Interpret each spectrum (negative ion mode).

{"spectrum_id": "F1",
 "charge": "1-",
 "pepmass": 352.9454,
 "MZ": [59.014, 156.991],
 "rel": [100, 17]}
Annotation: Probably not a sample metabolite as such: salt cluster ion, C6H12O10PK2-. Estimated probability 0.96. Retention time: 482 s. Collision energy 77.

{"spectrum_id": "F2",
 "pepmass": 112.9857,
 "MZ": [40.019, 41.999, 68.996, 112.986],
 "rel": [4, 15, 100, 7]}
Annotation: [M-H]- of C2HF3O2; best candidate, uncertain: Trifluoroacetic acid, O=C(O)C(F)(F)F. Class: Carboxylic acids and derivatives. Estimated probability 0.64. Retention time: 479 s. Collision energy 77.
Fragment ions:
68.996 = CF3- (loss of CO2)
112.986 = C2F3O2- (precursor)
Possible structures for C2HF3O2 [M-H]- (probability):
64% Trifluoroacetic acid, O=C(O)C(F)(F)F
36% not listed

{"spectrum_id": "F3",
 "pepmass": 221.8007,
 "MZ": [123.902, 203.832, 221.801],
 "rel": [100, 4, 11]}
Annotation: Reads as inorganic or metal-containing ion. A better scan would help confirm this. Estimated probability 0.78. Retention time: 479 s. Collision energy 77.

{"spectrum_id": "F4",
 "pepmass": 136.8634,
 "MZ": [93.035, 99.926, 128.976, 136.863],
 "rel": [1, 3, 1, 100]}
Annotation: Reads as inorganic or metal-containing ion. A better scan would help confirm this. Estimated probability 0.78. Retention time: 480 s. Collision energy 77.

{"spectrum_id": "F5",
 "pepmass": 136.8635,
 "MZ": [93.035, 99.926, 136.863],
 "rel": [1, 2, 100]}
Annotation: Reads as inorganic or metal-containing ion. A better scan would help confirm this. Estimated probability 0.78. Retention time: 476 s. Collision energy 77.

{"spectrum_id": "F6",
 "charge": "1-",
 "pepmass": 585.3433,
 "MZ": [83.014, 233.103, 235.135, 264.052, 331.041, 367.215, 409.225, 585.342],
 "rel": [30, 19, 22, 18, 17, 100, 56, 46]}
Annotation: Composition C34H49O8-; not identified further. Retention time: 483 s. Collision energy 77.

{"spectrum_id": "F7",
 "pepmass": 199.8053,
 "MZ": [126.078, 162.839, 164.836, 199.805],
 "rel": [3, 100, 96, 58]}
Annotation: Reads as inorganic or metal-containing ion. A better scan would help confirm this. Estimated probability 0.78. Retention time: 476 s. Collision energy 77.

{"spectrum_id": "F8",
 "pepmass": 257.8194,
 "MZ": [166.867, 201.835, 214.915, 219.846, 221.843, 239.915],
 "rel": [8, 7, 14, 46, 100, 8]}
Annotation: Reads as inorganic or metal-containing ion. Estimated probability 0.80. Retention time: 476 s. Collision energy 77.

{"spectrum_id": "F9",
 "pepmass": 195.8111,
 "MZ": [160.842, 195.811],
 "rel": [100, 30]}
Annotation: Reads as inorganic or metal-containing ion. A better scan would help confirm this. Estimated probability 0.78. Retention time: 477 s. Collision energy 77.

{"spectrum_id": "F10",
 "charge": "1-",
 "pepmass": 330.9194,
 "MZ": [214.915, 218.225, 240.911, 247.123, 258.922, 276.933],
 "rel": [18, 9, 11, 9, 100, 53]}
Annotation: Reads as inorganic or metal-containing ion. Estimated probability 0.80. Retention time: 477 s. Collision energy 77.

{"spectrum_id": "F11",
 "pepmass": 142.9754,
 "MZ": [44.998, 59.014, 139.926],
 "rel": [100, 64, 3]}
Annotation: Probably not a sample metabolite as such: salt cluster ion, C3H4O4K-. A better scan would help confirm this. Estimated probability 0.95. Retention time: 481 s. Collision energy 77.

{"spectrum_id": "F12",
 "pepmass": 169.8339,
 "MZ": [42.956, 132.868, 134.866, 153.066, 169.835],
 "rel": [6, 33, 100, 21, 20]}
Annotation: Reads as inorganic or metal-containing ion. Estimated probability 0.80. Retention time: 477 s. Collision energy 77.

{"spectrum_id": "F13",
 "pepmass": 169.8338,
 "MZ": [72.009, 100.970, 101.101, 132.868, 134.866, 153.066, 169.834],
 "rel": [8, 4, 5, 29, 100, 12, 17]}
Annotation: Reads as inorganic or metal-containing ion. Estimated probability 0.80. Retention time: 481 s. Collision energy 77.

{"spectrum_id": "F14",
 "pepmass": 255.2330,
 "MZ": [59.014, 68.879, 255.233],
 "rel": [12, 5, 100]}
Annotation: C16H31O2-; most likely C16H32O2 as [M-H]-. No structure assigned. Class: Fatty Acyls. A better scan would help confirm this. Estimated probability 0.88. Retention time: 481 s. Collision energy 77.
Fragment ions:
59.014 = C2H3O2-
255.233 = C16H31O2- (precursor)
Possible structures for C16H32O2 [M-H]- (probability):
30% Palmitic acid, CCCCCCCCCCCCCCCC(=O)O
6% Tetradecyl acetate, CCCCCCCCCCCCCCOC(C)=O
64% not listed

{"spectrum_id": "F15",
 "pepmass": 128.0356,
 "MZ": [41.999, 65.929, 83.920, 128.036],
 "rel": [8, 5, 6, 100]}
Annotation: Composition C5H6NO3-; not identified further. Retention time: 476 s. Collision energy 77.

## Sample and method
Instrument: Thermo Orbitrap Exploris 240
Preparation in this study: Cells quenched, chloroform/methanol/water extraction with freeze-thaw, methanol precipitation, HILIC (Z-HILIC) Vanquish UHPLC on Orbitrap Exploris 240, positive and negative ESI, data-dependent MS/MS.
Run type: pooled QC
Sample: material: Bacterial cells
Title: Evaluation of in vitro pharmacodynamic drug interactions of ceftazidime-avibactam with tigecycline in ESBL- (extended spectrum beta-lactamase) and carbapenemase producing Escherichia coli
